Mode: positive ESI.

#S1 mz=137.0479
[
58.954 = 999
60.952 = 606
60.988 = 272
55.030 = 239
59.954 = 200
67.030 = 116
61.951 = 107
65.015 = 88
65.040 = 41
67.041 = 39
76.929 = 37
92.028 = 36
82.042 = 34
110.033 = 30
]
Small ions: 67.030 C3H3N2+, 55.030 C2H3N2+. Elutes at 20 s.

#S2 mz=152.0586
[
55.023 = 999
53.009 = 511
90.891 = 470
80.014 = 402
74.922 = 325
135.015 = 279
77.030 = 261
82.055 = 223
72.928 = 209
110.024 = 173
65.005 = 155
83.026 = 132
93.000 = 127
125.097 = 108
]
Small ions: 110.024 C5H4NO2+, 80.014 C4H2NO+. Elutes at 24 s.

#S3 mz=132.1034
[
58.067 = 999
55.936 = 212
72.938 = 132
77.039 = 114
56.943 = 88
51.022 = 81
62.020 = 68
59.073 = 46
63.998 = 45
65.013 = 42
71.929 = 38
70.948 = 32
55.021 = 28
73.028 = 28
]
Ion formula probably C6H14NO2+. Elutes at 25 s.

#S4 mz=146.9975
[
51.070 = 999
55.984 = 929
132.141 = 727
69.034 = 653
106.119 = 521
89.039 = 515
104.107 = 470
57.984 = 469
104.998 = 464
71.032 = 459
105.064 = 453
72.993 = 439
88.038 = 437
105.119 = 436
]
Small ions: 72.993 C2HO3+. Elutes at 31 s.

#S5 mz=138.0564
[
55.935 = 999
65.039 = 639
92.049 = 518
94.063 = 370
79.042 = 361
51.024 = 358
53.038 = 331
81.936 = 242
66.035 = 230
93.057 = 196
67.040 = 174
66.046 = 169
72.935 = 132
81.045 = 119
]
Small ions: 66.035 C4H4N+, 65.039 C5H5+. Elutes at 14 s.

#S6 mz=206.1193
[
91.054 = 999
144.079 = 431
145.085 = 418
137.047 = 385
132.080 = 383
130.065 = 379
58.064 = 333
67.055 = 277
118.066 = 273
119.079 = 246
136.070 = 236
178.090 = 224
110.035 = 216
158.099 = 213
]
Small ions: 130.065 C9H8N+, 118.066 C8H8N+, 67.055 C5H7+, 58.064 C3H8N+. Commonly read as 130.065 (indole methylene), though other structures fit. Elutes at 31 s.

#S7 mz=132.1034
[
58.064 = 999 (C3H8N+ loss of C3H6O2)
55.933 = 344
72.936 = 191
56.942 = 135
59.071 = 92
77.036 = 68
51.023 = 66 (C4H3+ loss of C2H11NO2)
53.937 = 59
70.981 = 58
103.051 = 47
78.044 = 45
118.061 = 39
53.040 = 39
54.938 = 36
]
Likely formula C6H13NO2 ([M+H]+, ion C6H14NO2+). Elutes at 30 s.

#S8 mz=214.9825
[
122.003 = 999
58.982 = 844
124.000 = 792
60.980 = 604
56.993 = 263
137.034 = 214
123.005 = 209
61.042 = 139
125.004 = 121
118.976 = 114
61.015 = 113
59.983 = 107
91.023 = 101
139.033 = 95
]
Likely inorganic or metal-containing ion. This scan alone may not settle the call. Elutes at 22 s.

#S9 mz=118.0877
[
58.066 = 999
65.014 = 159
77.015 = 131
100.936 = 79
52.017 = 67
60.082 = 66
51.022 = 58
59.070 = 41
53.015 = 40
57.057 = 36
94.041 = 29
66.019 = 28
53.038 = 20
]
Precursor loses C2H4O2 to 58.066. Small ions: 60.082 C3H10N+, 58.066 C3H8N+. Elutes at 18 s.

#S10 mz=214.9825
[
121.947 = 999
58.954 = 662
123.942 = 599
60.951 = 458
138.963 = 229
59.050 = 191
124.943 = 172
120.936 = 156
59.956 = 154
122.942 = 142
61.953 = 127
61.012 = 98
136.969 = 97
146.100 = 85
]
Likely inorganic or metal-containing ion. Elutes at 20 s.

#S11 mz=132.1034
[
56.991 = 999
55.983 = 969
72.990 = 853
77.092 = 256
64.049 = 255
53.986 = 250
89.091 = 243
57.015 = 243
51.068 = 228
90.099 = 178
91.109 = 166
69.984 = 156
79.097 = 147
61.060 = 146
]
No annotation. Elutes at 31 s.

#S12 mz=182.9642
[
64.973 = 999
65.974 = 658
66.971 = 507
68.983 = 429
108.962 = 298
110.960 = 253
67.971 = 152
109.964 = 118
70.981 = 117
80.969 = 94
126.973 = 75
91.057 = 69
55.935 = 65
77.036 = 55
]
Likely inorganic or metal-containing ion. Elutes at 15 s.

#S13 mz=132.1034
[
58.066 = 999 (C3H8N+ loss of C3H6O2)
55.935 = 209
72.938 = 191
56.944 = 128
65.040 = 92
60.082 = 68 (C3H10N+ loss of C3H4O2)
67.046 = 49
53.941 = 45
54.937 = 39
70.944 = 39
117.055 = 37
77.038 = 35
71.930 = 32
53.040 = 31
]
Likely formula C6H13NO2 ([M+H]+, ion C6H14NO2+). Elutes at 27 s.

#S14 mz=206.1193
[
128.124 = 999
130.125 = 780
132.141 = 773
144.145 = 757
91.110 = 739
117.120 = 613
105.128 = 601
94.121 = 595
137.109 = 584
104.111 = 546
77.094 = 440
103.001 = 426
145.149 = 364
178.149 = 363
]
Not annotated. Elutes at 31 s.

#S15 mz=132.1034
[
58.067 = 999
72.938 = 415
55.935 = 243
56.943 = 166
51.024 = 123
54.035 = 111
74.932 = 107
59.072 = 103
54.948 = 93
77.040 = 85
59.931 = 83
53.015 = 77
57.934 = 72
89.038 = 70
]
Likely formula C6H13NO2 ([M+H]+, ion C6H14NO2+). Some main peaks are unassigned, so the spectrum may be mixed. Elutes at 25 s.

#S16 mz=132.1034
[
58.066 = 999 (C3H8N+ loss of C3H6O2)
72.938 = 306
55.934 = 238
56.942 = 139
77.039 = 131
59.071 = 102
56.966 = 70
63.999 = 68
62.021 = 66
51.021 = 48
129.063 = 47
57.935 = 41
66.044 = 32
91.056 = 32
]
Likely formula C6H13NO2 ([M+H]+, ion C6H14NO2+). Elutes at 32 s.

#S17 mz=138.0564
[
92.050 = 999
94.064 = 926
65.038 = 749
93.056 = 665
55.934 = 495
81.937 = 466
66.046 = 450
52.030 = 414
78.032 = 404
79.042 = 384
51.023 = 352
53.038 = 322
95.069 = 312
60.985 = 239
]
Small ions: 92.050 C6H6N+, 53.038 C4H5+. Elutes at 13 s.

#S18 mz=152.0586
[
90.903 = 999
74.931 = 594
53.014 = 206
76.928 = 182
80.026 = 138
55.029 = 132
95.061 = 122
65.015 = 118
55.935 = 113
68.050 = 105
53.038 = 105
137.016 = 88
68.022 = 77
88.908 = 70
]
Small ions: 95.061 C5H7N2+, 55.029 C2H3N2+, 53.014 C2HN2+. Elutes at 25 s.

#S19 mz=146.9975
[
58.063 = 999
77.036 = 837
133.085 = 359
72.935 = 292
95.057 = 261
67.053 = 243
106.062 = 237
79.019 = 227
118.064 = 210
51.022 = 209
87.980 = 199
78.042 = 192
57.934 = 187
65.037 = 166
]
Not annotated. Elutes at 32 s.

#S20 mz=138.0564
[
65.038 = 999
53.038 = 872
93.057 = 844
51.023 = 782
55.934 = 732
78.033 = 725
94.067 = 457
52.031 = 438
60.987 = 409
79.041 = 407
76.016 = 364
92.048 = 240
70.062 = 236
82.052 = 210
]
Precursor loses CO2 to 94.067. Elutes at 10 s.

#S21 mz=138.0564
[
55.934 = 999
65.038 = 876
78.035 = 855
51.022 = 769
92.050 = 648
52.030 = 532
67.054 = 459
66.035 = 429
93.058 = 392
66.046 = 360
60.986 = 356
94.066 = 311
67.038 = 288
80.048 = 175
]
Precursor loses CH2O2 to 92.050, C2H4O2 to 78.035. Small ions: 94.066 C6H8N+, 92.050 C6H6N+, 66.035 C4H4N+. Elutes at 10 s.

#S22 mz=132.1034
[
58.066 = 999 (C3H8N+ loss of C3H6O2)
72.938 = 216
55.934 = 199
63.996 = 147
77.039 = 97
50.016 = 91
56.941 = 75
67.056 = 56
51.022 = 50 (C4H3+ loss of C2H11NO2)
62.016 = 48
57.943 = 47
59.074 = 46
78.045 = 45
70.944 = 45
]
Likely formula C6H13NO2 ([M+H]+, ion C6H14NO2+). Elutes at 31 s.

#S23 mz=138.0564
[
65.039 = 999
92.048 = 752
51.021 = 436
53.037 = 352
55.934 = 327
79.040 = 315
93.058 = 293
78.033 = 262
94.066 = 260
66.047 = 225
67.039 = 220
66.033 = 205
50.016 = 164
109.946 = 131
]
Precursor loses CO2 to 94.066. Small ions: 94.066 C6H8N+, 65.039 C5H5+. Elutes at 12 s.

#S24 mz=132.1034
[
58.064 = 999 (C3H8N+ loss of C3H6O2)
72.936 = 262
55.934 = 243
56.942 = 113
77.038 = 91
65.038 = 90 (C5H5+ loss of CH9NO2)
51.022 = 70 (C4H3+ loss of C2H11NO2)
59.071 = 59
92.045 = 55
53.037 = 53
70.956 = 49
78.033 = 48
105.055 = 44
63.998 = 42
]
Likely formula C6H13NO2 ([M+H]+, ion C6H14NO2+). Elutes at 29 s.

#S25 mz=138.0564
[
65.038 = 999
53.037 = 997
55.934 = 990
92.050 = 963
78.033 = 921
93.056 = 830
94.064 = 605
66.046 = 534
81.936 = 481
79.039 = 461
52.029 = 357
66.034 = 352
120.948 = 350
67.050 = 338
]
Small ions: 92.050 C6H6N+, 66.034 C4H4N+. Elutes at 9 s.

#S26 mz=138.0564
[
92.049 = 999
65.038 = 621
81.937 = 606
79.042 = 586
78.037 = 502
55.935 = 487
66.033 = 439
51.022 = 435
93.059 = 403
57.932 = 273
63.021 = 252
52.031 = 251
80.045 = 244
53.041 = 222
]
Small ions: 92.049 C6H6N+, 65.038 C5H5+. Elutes at 11 s.

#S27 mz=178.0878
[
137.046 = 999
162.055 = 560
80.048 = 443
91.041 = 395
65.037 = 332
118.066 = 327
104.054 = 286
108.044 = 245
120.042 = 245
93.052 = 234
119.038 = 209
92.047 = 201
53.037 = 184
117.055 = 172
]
Small ions: 118.066 C8H8N+. Elutes at 28 s.

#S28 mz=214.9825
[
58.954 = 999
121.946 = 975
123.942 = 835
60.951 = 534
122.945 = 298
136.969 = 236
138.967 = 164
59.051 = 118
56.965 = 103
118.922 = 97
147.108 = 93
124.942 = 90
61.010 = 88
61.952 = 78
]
Likely inorganic or metal-containing ion. Elutes at 20 s.

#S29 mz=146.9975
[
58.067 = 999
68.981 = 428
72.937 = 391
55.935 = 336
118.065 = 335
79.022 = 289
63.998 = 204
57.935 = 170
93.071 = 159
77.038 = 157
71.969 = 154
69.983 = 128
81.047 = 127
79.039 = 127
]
Precursor loses C3H9NO2 to 55.935. Elutes at 31 s.

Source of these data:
Source given for the study: Marine sponges, algae and tunicates
Preparation in this study: Ethanol extracts partitioned with n-BuOH, analysed by UPLC-QTOF-MS/MS (Agilent 6545); pure compounds run as authentic standards.
Study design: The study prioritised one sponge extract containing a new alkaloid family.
Material: marine sponge n-BuOH extract
Method: UPLC-QTOF MS/MS, Agilent 6545
Extract: n-BuOH partition of EtOH extract
Data set: Marine Specimens Lab
